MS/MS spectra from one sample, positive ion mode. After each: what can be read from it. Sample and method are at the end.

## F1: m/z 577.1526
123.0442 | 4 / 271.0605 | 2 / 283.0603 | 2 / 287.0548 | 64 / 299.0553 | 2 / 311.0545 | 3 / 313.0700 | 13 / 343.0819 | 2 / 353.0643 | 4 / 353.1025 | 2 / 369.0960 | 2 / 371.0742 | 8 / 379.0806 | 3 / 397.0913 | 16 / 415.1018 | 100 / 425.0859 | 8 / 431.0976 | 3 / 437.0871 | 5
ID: Best ion formula, uncertain: C27H29O14+. A better scan would help confirm this. (p = 0.90). tR 4.5 min.
Assigned peaks: 415.1018 = C21H19O9+; 397.0913 = C21H17O8+; 287.0548 = C15H11O6+

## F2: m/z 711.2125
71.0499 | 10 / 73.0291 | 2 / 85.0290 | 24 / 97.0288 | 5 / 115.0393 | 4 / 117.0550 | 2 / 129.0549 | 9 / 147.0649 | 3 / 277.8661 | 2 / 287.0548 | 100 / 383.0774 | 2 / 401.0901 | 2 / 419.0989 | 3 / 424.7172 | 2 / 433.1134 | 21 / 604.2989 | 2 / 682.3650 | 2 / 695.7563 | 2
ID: Ion C32H39O18+, likely [M+H]+ of C32H38O18; structure open. Likely class: Flavonoids. (p = 0.99). tR 4.2 min.
Assigned peaks: 433.1134 = C21H21O10+; 287.0548 = C15H11O6+; 129.0549 = C6H9O3+; 97.0288 = C5H5O2+; 85.0290 = C4H5O2+; 71.0499 = C4H7O+
Structure candidates for C32H38O18 [M+H]+, most likely first: hermannioside B, CC1OC(Oc2cc(O)c3c(=O)c(OC4OCC(O)C(O)C4OC4OC(C)C(O)C(O)C4O)c(-c4ccc(O)cc4)oc3c2)C(O)C(O)C1O: 14%; other: 86%

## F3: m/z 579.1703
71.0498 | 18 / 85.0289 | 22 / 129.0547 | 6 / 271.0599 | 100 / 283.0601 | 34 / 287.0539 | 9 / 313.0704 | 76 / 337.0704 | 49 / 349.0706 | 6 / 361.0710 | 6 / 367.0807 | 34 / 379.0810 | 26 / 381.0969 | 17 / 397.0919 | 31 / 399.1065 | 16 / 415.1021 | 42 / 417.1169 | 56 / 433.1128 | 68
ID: [M+H]+ of C27H30O14; a weak lead is Rhoifolin, CC1OC(OC2C(Oc3cc(O)c4c(=O)cc(-c5ccc(O)cc5)oc4c3)OC(CO)C(O)C2O)C(O)C(O)C1O or something close to it. (p = 0.59). tR 4.3 min.
Assigned peaks: 433.1128 = C21H21O10+; 415.1021 = C21H19O9+; 397.0919 = C21H17O8+; 381.0969 = C21H17O7+; 367.0807 = C20H15O7+; 337.0704 = C19H13O6+; 313.0704 = C17H13O6+; 283.0601 = C16H11O5+; 271.0599 = C15H11O5+; 129.0547 = C6H9O3+; 85.0289 = C4H5O2+; 71.0498 = C4H7O+

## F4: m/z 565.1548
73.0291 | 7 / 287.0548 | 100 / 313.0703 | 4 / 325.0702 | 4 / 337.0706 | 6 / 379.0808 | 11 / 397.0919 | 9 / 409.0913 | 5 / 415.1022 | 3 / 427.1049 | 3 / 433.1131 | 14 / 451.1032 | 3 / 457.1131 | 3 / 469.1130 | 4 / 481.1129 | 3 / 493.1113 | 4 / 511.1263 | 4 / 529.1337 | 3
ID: [M+H]+ of C26H28O14; probably Isoschaftoside, O=c1cc(-c2ccc(O)cc2)oc2c(C3OC(CO)C(O)C(O)C3O)c(O)c(C3OCC(O)C(O)C3O)c(O)c12 or a near isomer. Likely class: Flavonoids. (p = 0.70). tR 4.3 min.
Assigned peaks: 511.1263 = C26H23O11+ loss of 3 H2O; 433.1131 = C21H21O10+; 397.0919 = C21H17O8+; 337.0706 = C19H13O6+; 287.0548 = C15H11O6+; 73.0291 = C3H5O2+
Structure candidates for C26H28O14 [M+H]+, most likely first: Schaftoside, O=c1cc(-c2ccc(O)cc2)oc2c(C3OCC(O)C(O)C3O)c(O)c(C3OC(CO)C(O)C(O)C3O)c(O)c12: 8%; Isoschaftoside, O=c1cc(-c2ccc(O)cc2)oc2c(C3OC(CO)C(O)C(O)C3O)c(O)c(C3OCC(O)C(O)C3O)c(O)c12: 7%; other: 85%

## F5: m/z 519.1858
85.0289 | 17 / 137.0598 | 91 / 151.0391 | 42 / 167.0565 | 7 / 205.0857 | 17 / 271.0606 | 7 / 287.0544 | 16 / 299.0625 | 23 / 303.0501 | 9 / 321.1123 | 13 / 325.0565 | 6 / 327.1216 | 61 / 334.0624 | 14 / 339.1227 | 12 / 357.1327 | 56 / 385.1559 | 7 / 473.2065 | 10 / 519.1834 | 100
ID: Neutral losses: C6H10O5 to 357.1327, C6H12O6 to 339.1227. Fragments with one fitting formula: 167.0565 C6H7N4O2+, 85.0289 C4H5O2+. tR 4.3 min.

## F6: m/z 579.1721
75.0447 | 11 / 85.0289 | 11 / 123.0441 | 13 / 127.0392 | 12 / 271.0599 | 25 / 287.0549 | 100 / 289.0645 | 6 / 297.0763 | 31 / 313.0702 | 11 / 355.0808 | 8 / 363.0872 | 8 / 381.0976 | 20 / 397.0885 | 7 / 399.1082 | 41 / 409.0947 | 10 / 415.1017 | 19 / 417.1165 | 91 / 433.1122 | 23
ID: [M+H]+ of C27H30O14; probably Kaempferitrin, CC1OC(Oc2cc(O)c3c(=O)c(OC4OC(C)C(O)C(O)C4O)c(-c4ccc(O)cc4)oc3c2)C(O)C(O)C1O or a near isomer. Likely class: Flavonoids. (p = 0.73). tR 4.5 min.
Assigned peaks: 433.1122 = C21H21O10+; 415.1017 = C21H19O9+; 399.1082 = C21H19O8+; 381.0976 = C21H17O7+; 355.0808 = C19H15O7+; 313.0702 = C17H13O6+; 297.0763 = C17H13O5+; 287.0549 = C15H11O6+; 271.0599 = C15H11O5+; 127.0392 = C6H7O3+; 123.0441 = C7H7O2+; 85.0289 = C4H5O2+; 75.0447 = C3H7O2+

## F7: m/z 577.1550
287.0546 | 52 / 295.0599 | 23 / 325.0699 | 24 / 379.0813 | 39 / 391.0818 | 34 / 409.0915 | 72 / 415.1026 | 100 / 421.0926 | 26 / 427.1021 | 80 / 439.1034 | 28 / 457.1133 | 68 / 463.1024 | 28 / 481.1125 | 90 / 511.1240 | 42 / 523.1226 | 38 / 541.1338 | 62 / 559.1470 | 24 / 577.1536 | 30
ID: [M+H-H2O]+ of C27H30O15; probably Vicenin 2, O=c1cc(-c2ccc(O)cc2)oc2c(C3OC(CO)C(O)C(O)C3O)c(O)c(C3OC(CO)C(O)C(O)C3O)c(O)c12 or a near isomer. (p = 0.70). tR 4.2 min.
Assigned peaks: 577.1536 = C27H29O14+ precursor; 559.1470 = C27H27O13+ loss of H2O; 541.1338 = C27H25O12+ loss of 2 H2O; 523.1226 = C27H23O11+ loss of 3 H2O; 511.1240 = C26H23O11+ loss of CH6O3; 481.1125 = C25H21O10+ loss of C2H8O4; 463.1024 = C25H19O9+; 457.1133 = C23H21O10+; 439.1034 = C23H19O9+; 427.1021 = C22H19O9+; 415.1026 = C21H19O9+; 409.0915 = C22H17O8+; 379.0813 = C21H15O7+; 295.0599 = C17H11O5+; 287.0546 = C15H11O6+
Structure candidates for C27H30O15 [M+H-H2O]+, most likely first: Vicenin 2, O=c1cc(-c2ccc(O)cc2)oc2c(C3OC(CO)C(O)C(O)C3O)c(O)c(C3OC(CO)C(O)C(O)C3O)c(O)c12: 9%; O=c1c(-c2ccc(O)cc2)coc2c(C3OC(CO)C(O)C(O)C3O)c(O)c(C3OC(CO)C(O)C(O)C3O)c(O)c12: 6%; other: 85%

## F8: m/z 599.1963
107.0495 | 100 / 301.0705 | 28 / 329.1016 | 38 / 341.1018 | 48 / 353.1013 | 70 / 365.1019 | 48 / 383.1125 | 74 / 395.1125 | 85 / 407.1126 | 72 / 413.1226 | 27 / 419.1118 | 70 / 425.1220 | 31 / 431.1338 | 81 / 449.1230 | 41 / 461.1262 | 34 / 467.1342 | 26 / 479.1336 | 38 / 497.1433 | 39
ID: Likely Phloretin + C-Hex, C-Hex, O=C(CCc1ccc(O)cc1)c1c(O)c(C2OC(CO)C(O)C(O)C2O)c(O)c(C2OC(CO)C(O)C(O)C2O)c1O (C27H34O15, [M+H]+). tR 4.4 min.

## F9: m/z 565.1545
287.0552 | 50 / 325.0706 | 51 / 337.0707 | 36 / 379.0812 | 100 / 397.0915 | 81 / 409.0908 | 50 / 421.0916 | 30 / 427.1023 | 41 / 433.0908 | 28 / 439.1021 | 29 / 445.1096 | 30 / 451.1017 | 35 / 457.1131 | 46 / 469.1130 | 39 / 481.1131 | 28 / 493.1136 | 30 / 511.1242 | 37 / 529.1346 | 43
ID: The ion is C26H29O14+. Likely class: Flavonoids. (p = 1.00). tR 4.1 min.
Assigned peaks: 529.1346 = C26H25O12+ loss of 2 H2O; 511.1242 = C26H23O11+ loss of 3 H2O; 493.1136 = C26H21O10+ loss of H8O4; 481.1131 = C25H21O10+ loss of CH8O4; 469.1130 = C24H21O10+ loss of C2H8O4; 457.1131 = C23H21O10+; 451.1017 = C24H19O9+; 439.1021 = C23H19O9+; 427.1023 = C22H19O9+; 421.0916 = C23H17O8+; 397.0915 = C21H17O8+; 337.0707 = C19H13O6+; 325.0706 = C18H13O6+; 287.0552 = C15H11O6+

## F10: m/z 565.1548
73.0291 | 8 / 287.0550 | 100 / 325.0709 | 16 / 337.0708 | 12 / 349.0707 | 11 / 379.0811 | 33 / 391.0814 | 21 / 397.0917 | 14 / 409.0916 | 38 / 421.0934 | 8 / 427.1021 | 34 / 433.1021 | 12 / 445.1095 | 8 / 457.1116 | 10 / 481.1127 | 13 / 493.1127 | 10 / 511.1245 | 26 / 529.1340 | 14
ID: [M+H]+ of C26H28O14; probably Isoschaftoside, O=c1cc(-c2ccc(O)cc2)oc2c(C3OC(CO)C(O)C(O)C3O)c(O)c(C3OCC(O)C(O)C3O)c(O)c12 or a near isomer. Likely class: Flavonoids. (p = 0.71). tR 4.1 min.
Assigned peaks: 529.1340 = C26H25O12+ loss of 2 H2O; 511.1245 = C26H23O11+ loss of 3 H2O; 493.1127 = C26H21O10+ loss of H8O4; 481.1127 = C25H21O10+ loss of CH8O4; 427.1021 = C22H19O9+; 421.0934 = C23H17O8+; 397.0917 = C21H17O8+; 337.0708 = C19H13O6+; 325.0709 = C18H13O6+; 287.0550 = C15H11O6+; 73.0291 = C3H5O2+
Structure candidates for C26H28O14 [M+H]+, most likely first: Schaftoside, O=c1cc(-c2ccc(O)cc2)oc2c(C3OCC(O)C(O)C3O)c(O)c(C3OC(CO)C(O)C(O)C3O)c(O)c12: 8%; Isoschaftoside, O=c1cc(-c2ccc(O)cc2)oc2c(C3OC(CO)C(O)C(O)C3O)c(O)c(C3OCC(O)C(O)C3O)c(O)c12: 7%; other: 85%

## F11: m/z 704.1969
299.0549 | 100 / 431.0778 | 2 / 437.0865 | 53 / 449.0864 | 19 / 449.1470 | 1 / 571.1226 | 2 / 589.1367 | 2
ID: Tentative formulas, best first: C36H34NO14+, score 0.55. If C36H34NO14+: main product ions: 449.0864 C24H17O9+, 437.0865 C23H17O9+, 299.0549 C16H11O6+. tR 4.3 min.

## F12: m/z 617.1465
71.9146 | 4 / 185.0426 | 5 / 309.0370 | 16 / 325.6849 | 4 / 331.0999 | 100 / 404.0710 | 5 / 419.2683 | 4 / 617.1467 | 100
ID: [M+Na]+ of C27H30O15; probably kaempferol-3-O-rutinoside, CC1OC(OCC2OC(Oc3c(-c4ccc(O)cc4)oc4cc(O)cc(O)c4c3=O)C(O)C(O)C2O)C(O)C(O)C1O or a near isomer. Likely class: Flavonoids. (p = 0.80). tR 4.5 min.
Assigned peaks: 617.1467 = C27H30NaO15+ precursor; 331.0999 = C12H20NaO9+; 309.0370 = C15H10NaO6+; 185.0426 = C6H10NaO5+
Structure candidates for C27H30O15 [M+Na]+, most likely first: kaempferol-3-O-rutinoside, CC1OC(OCC2OC(Oc3c(-c4ccc(O)cc4)oc4cc(O)cc(O)c4c3=O)C(O)C(O)C2O)C(O)C(O)C1O: 80%; other: 20%

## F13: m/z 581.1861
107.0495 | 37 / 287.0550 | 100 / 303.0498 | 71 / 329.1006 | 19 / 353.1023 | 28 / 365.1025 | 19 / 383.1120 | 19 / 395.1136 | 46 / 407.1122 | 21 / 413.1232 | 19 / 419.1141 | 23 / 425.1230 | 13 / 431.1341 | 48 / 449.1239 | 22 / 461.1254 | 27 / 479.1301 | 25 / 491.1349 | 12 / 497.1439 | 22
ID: Ion C27H33O14+, likely [M+H]+ of C27H32O14; structure open. (p = 0.77). tR 4.5 min.
Assigned peaks: 497.1439 = C26H25O10+ loss of CH8O4; 491.1349 = C27H23O9+ loss of H10O5; 461.1254 = C26H21O8+; 449.1239 = C25H21O8+; 431.1341 = C22H23O9+; 419.1141 = C24H19O7+; 413.1232 = C22H21O8+; 383.1120 = C21H19O7+; 353.1023 = C20H17O6+; 303.0498 = C15H11O7+; 287.0550 = C15H11O6+; 107.0495 = C7H7O+
Structure candidates for C27H34O15 [M+H-H2O]+, most likely first: Phloretin + C-Hex, C-Hex, O=C(CCc1ccc(O)cc1)c1c(O)c(C2OC(CO)C(O)C(O)C2O)c(O)c(C2OC(CO)C(O)C(O)C2O)c1O: 10%; other: 90%

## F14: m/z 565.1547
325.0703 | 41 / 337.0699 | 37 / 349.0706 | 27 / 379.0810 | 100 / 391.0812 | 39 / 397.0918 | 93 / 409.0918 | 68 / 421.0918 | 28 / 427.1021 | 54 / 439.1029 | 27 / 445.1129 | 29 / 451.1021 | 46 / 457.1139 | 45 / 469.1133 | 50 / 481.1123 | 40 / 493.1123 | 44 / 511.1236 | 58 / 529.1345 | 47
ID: The ion is C26H29O14+. Likely class: Flavonoids. (p = 1.00). tR 4.2 min.
Assigned peaks: 529.1345 = C26H25O12+ loss of 2 H2O; 511.1236 = C26H23O11+ loss of 3 H2O; 493.1123 = C26H21O10+ loss of H8O4; 481.1123 = C25H21O10+ loss of CH8O4; 469.1133 = C24H21O10+ loss of C2H8O4; 457.1139 = C23H21O10+; 451.1021 = C24H19O9+; 445.1129 = C22H21O10+; 439.1029 = C23H19O9+; 427.1021 = C22H19O9+; 421.0918 = C23H17O8+; 397.0918 = C21H17O8+; 325.0703 = C18H13O6+

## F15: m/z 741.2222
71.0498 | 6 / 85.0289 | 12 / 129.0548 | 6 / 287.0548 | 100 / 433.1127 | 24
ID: [M+H]+ of C33H40O19; a weak lead is CC1OC(Oc2c(-c3ccc(O)cc3)oc3cc(OC4OC(CO)C(O)C(O)C4OC4OC(C)C(O)C(O)C4O)cc(O)c3c2=O)C(O)C(O)C1O or something close to it. Likely class: Flavonoids. (p = 0.53). tR 4.1 min.
Assigned peaks: 433.1127 = C21H21O10+; 287.0548 = C15H11O6+; 129.0548 = C6H9O3+; 85.0289 = C4H5O2+; 71.0498 = C4H7O+
Structure candidates for C33H40O19 [M+H]+, most likely first: Kaempferol-3-Glucoside-2''-Rhamnoside-7-Rhamnoside, CC1OC(Oc2cc(O)c3c(=O)c(OC4OC(CO)C(O)C(O)C4OC4OC(C)C(O)C(O)C4O)c(-c4ccc(O)cc4)oc3c2)C(O)C(O)C1O: 16%; CC1OC(Oc2cc(O)c3c(=O)c(OC4OC(C)C(O)C(O)C4OC4OC(CO)C(O)C(O)C4O)c(-c4ccc(O)cc4)oc3c2)C(O)C(O)C1O: 10%; CC1OC(Oc2c(-c3ccc(O)cc3)oc3cc(OC4OC(CO)C(O)C(O)C4OC4OC(C)C(O)C(O)C4O)cc(O)c3c2=O)C(O)C(O)C1O: 9%; CC1OC(Oc2cc(O)c3c(=O)c(OC4OC(C)C(OC5OC(CO)C(O)C(O)C5O)C(O)C4O)c(-c4ccc(O)cc4)oc3c2)C(O)C(O)C1O: 8%; other: 57%

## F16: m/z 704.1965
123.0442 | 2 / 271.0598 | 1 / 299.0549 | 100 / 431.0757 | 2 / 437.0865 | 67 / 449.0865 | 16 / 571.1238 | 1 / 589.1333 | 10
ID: Tentative formulas, best first: C36H34NO14+, score 0.54; C28H38N3O16S+, score 0.08. If C36H34NO14+: assigned ions: 589.1333 C31H25O12+, 449.0865 C24H17O9+, 437.0865 C23H17O9+, 299.0549 C16H11O6+. tR 4.4 min.

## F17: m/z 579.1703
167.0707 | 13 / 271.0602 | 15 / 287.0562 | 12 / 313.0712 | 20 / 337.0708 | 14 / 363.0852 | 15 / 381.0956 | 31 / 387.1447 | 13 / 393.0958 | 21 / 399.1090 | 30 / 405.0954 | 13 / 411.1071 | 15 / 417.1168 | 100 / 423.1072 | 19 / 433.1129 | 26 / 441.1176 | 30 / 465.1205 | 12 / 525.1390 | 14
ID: The ion is C27H31O14+. (p = 0.99). tR 4.2 min.
Assigned peaks: 525.1390 = C27H25O11+ loss of 3 H2O; 465.1205 = C25H21O9+; 441.1176 = C23H21O9+; 433.1129 = C21H21O10+; 411.1071 = C22H19O8+; 399.1090 = C21H19O8+; 387.1447 = C21H23O7+; 337.0708 = C19H13O6+; 313.0712 = C17H13O6+; 287.0562 = C15H11O6+; 271.0602 = C15H11O5+; 167.0707 = C9H11O3+

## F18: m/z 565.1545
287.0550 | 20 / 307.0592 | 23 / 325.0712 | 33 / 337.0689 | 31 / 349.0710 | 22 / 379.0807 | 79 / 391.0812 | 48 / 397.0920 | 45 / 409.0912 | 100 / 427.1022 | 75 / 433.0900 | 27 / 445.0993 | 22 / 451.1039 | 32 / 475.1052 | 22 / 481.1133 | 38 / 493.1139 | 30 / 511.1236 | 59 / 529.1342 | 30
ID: The ion is C26H29O14+. Likely class: Flavonoids. (p = 1.00). tR 4.2 min.
Assigned peaks: 529.1342 = C26H25O12+ loss of 2 H2O; 511.1236 = C26H23O11+ loss of 3 H2O; 493.1139 = C26H21O10+ loss of H8O4; 481.1133 = C25H21O10+ loss of CH8O4; 475.1052 = C26H19O9+ loss of H10O5; 451.1039 = C24H19O9+; 445.0993 = C18H21O13+; 427.1022 = C22H19O9+; 397.0920 = C21H17O8+; 325.0712 = C18H13O6+; 287.0550 = C15H11O6+

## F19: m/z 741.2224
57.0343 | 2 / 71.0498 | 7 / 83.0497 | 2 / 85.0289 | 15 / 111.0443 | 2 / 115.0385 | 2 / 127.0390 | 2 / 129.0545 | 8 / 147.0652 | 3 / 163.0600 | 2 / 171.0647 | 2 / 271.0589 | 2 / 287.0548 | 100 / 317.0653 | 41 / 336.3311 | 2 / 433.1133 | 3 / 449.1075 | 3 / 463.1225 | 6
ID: [M+H]+ of C33H40O19; a weak lead is CC1OC(Oc2c(-c3ccc(O)cc3)oc3cc(OC4OC(CO)C(O)C(O)C4OC4OC(C)C(O)C(O)C4O)cc(O)c3c2=O)C(O)C(O)C1O or something close to it. Likely class: Flavonoids. (p = 0.53). tR 4.2 min.
Assigned peaks: 317.0653 = C16H13O7+; 287.0548 = C15H11O6+; 129.0545 = C6H9O3+; 85.0289 = C4H5O2+; 71.0498 = C4H7O+
Structure candidates for C33H40O19 [M+H]+, most likely first: Kaempferol-3-Glucoside-2''-Rhamnoside-7-Rhamnoside, CC1OC(Oc2cc(O)c3c(=O)c(OC4OC(CO)C(O)C(O)C4OC4OC(C)C(O)C(O)C4O)c(-c4ccc(O)cc4)oc3c2)C(O)C(O)C1O: 16%; CC1OC(Oc2cc(O)c3c(=O)c(OC4OC(C)C(O)C(O)C4OC4OC(CO)C(O)C(O)C4O)c(-c4ccc(O)cc4)oc3c2)C(O)C(O)C1O: 10%; CC1OC(Oc2c(-c3ccc(O)cc3)oc3cc(OC4OC(CO)C(O)C(O)C4OC4OC(C)C(O)C(O)C4O)cc(O)c3c2=O)C(O)C(O)C1O: 9%; CC1OC(Oc2cc(O)c3c(=O)c(OC4OC(C)C(OC5OC(CO)C(O)C(O)C5O)C(O)C4O)c(-c4ccc(O)cc4)oc3c2)C(O)C(O)C1O: 8%; other: 57%

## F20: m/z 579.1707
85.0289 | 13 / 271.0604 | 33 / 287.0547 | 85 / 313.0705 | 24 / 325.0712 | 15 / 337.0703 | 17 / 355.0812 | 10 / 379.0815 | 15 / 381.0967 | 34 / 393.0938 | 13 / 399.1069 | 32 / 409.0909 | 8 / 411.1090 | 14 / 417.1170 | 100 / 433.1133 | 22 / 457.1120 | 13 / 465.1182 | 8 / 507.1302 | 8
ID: The ion is C27H31O14+. Likely class: Flavonoids. (p = 1.00). tR 4.3 min.
Assigned peaks: 507.1302 = C27H23O10+ loss of H8O4; 465.1182 = C25H21O9+; 433.1133 = C21H21O10+; 411.1090 = C22H19O8+; 399.1069 = C21H19O8+; 381.0967 = C21H17O7+; 355.0812 = C19H15O7+; 337.0703 = C19H13O6+; 325.0712 = C18H13O6+; 313.0705 = C17H13O6+; 287.0547 = C15H11O6+; 271.0604 = C15H11O5+; 85.0289 = C4H5O2+

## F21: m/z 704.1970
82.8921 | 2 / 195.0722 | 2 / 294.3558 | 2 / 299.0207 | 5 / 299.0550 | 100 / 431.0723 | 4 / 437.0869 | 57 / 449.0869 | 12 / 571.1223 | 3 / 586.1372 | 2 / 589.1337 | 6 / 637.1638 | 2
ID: Tentative formulas, best first: C28H38N3O16S+, score 0.35. tR 4.2 min.

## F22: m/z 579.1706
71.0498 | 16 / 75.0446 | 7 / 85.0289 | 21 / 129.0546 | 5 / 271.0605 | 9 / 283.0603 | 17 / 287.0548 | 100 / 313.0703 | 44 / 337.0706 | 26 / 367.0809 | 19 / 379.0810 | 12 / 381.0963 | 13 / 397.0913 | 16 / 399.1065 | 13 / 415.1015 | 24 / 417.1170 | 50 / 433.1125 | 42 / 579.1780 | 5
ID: [M+H]+ of C27H30O14; probably Kaempferitrin, CC1OC(Oc2cc(O)c3c(=O)c(OC4OC(C)C(O)C(O)C4O)c(-c4ccc(O)cc4)oc3c2)C(O)C(O)C1O or a near isomer. Likely class: Flavonoids. (p = 0.73). tR 4.3 min.
Assigned peaks: 579.1780 = C27H31O14+ precursor; 433.1125 = C21H21O10+; 397.0913 = C21H17O8+; 381.0963 = C21H17O7+; 367.0809 = C20H15O7+; 337.0706 = C19H13O6+; 313.0703 = C17H13O6+; 287.0548 = C15H11O6+; 283.0603 = C16H11O5+; 271.0605 = C15H11O5+; 129.0546 = C6H9O3+; 85.0289 = C4H5O2+; 75.0446 = C3H7O2+; 71.0498 = C4H7O+

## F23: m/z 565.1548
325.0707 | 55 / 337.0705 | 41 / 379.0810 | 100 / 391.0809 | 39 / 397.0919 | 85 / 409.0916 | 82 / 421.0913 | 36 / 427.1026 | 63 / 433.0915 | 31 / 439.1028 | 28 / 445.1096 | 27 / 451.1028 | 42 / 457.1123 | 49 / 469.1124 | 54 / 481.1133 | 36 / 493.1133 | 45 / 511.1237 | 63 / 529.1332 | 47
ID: The ion is C26H29O14+. Likely class: Flavonoids. (p = 1.00). tR 4.2 min.
Assigned peaks: 529.1332 = C26H25O12+ loss of 2 H2O; 511.1237 = C26H23O11+ loss of 3 H2O; 493.1133 = C26H21O10+ loss of H8O4; 481.1133 = C25H21O10+ loss of CH8O4; 469.1124 = C24H21O10+ loss of C2H8O4; 457.1123 = C23H21O10+; 451.1028 = C24H19O9+; 439.1028 = C23H19O9+; 433.0915 = C24H17O8+; 427.1026 = C22H19O9+; 421.0913 = C23H17O8+; 397.0919 = C21H17O8+; 337.0705 = C19H13O6+; 325.0707 = C18H13O6+

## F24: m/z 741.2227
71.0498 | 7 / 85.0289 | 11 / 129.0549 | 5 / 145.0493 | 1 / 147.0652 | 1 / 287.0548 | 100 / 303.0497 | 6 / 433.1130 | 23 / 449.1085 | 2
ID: [M+H]+ of C33H40O19; a weak lead is CC1OC(Oc2c(-c3ccc(O)cc3)oc3cc(OC4OC(CO)C(O)C(O)C4OC4OC(C)C(O)C(O)C4O)cc(O)c3c2=O)C(O)C(O)C1O or something close to it. Likely class: Flavonoids. (p = 0.53). tR 4.1 min.
Assigned peaks: 433.1130 = C21H21O10+; 303.0497 = C15H11O7+; 287.0548 = C15H11O6+; 129.0549 = C6H9O3+; 85.0289 = C4H5O2+; 71.0498 = C4H7O+
Structure candidates for C33H40O19 [M+H]+, most likely first: Kaempferol-3-Glucoside-2''-Rhamnoside-7-Rhamnoside, CC1OC(Oc2cc(O)c3c(=O)c(OC4OC(CO)C(O)C(O)C4OC4OC(C)C(O)C(O)C4O)c(-c4ccc(O)cc4)oc3c2)C(O)C(O)C1O: 16%; CC1OC(Oc2cc(O)c3c(=O)c(OC4OC(C)C(O)C(O)C4OC4OC(CO)C(O)C(O)C4O)c(-c4ccc(O)cc4)oc3c2)C(O)C(O)C1O: 10%; CC1OC(Oc2c(-c3ccc(O)cc3)oc3cc(OC4OC(CO)C(O)C(O)C4OC4OC(C)C(O)C(O)C4O)cc(O)c3c2=O)C(O)C(O)C1O: 9%; CC1OC(Oc2cc(O)c3c(=O)c(OC4OC(C)C(OC5OC(CO)C(O)C(O)C5O)C(O)C4O)c(-c4ccc(O)cc4)oc3c2)C(O)C(O)C1O: 8%; other: 57%

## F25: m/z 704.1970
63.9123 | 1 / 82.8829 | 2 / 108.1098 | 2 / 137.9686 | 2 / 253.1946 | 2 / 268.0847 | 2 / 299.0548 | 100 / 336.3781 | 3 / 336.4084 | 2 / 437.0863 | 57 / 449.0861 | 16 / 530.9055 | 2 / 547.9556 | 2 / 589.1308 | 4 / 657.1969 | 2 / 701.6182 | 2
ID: Tentative formulas, best first: C28H38N3O16S+, score 0.42. tR 4.3 min.

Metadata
Organism: Amorpha fruticosa
Mass spectrometer: Orbitrap Fusion
Setting: botanical garden, adult live plants
Project: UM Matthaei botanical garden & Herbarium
Tags: Plant peptides
Accession: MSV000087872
